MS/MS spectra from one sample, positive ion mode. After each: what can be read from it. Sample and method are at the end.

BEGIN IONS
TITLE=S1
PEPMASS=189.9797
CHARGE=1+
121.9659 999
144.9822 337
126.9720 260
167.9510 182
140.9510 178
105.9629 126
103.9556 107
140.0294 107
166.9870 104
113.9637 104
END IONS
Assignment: Reads as inorganic or metal-containing ion. Estimated probability 0.80. RT 12.0 min.

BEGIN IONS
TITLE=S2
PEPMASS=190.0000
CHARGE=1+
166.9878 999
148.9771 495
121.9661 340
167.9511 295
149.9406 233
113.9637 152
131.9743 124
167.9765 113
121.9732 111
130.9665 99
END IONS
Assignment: Reads as inorganic or metal-containing ion. Estimated probability 0.80. RT 12.2 min.

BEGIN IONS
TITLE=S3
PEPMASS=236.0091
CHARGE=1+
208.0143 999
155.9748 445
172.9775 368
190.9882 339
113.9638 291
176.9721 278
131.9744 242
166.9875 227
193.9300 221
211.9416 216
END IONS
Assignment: Reads as inorganic or metal-containing ion. Estimated probability 0.80. RT 12.3 min.

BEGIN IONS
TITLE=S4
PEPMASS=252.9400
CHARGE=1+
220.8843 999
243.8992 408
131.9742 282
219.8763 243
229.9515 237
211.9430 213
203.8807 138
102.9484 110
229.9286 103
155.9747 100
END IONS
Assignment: Reads as inorganic or metal-containing ion. Estimated probability 0.80. RT 12.4 min.

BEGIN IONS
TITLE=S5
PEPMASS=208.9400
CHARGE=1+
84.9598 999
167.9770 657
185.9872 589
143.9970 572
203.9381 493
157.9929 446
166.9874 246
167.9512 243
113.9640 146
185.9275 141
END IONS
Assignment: Not annotated. RT 12.5 min.

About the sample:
Instrument: Q Exactive
Sample: run type: blank; method: C18 RP-UHPLC positive mode, Q Exactive
Title: SEED Grants - - Urine
